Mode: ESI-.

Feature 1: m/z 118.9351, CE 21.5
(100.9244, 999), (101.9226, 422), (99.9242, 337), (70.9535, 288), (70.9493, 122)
Reads as inorganic or metal-containing ion. The spectrum may be mixed. Retention 464 s.

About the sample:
Organism: Solanum lycopersicum
MS platform: Thermo Q Exactive Plus Orbitrap
Study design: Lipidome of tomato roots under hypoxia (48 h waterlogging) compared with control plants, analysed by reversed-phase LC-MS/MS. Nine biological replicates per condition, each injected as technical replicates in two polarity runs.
Material: roots
Treatment: control (no waterlogging)
Strain: Moneymaker
Method: C30 reversed phase, negative mode
Extract: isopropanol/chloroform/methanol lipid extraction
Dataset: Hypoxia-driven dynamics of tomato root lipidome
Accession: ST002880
